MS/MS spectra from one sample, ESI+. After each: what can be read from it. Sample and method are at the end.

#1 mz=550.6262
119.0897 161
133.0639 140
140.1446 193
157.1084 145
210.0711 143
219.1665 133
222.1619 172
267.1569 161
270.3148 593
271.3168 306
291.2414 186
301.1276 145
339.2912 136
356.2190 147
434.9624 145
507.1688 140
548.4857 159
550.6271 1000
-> Tentative composition C38H80N+. This scan alone may not settle the call. Some main peaks are unassigned, so the spectrum may be mixed. RT = 7.2 min

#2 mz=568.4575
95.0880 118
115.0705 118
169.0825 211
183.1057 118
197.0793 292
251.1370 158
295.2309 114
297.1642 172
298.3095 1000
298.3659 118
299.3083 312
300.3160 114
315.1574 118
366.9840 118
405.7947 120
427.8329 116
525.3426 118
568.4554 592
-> Tentative composition C33H62NO6+. RT = 8.0 min

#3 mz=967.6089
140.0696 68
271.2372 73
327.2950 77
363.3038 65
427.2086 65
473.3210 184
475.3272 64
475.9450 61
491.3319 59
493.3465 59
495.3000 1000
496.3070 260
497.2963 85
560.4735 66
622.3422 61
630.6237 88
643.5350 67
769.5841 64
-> C58H90NaO6P2+; most likely C29H45O3P as [2M+Na]+. No structure assigned. This ion alone may not settle the call. Estimated probability 0.75. RT = 9.0 min

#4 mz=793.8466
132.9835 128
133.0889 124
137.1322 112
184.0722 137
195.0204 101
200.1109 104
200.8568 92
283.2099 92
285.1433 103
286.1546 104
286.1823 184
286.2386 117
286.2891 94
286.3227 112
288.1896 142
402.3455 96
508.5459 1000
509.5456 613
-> Fragments with one fitting formula: 137.1322 C10H17+. RT = 12.8 min

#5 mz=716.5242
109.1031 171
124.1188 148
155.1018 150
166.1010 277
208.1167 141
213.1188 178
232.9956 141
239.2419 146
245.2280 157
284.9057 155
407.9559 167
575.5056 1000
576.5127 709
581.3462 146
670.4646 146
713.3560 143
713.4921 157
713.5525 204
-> Ion formula C39H75NO8P+; adduct and structure open. RT = 13.0 min

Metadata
Species named by the depositors: Pseudomonas aeruginosa group
MS platform: maXis
Setting: pH 6
Material: sputum culture in artificial CF medium
Health: cystic fibrosis
Study: WinCF pH Experiments
Accession: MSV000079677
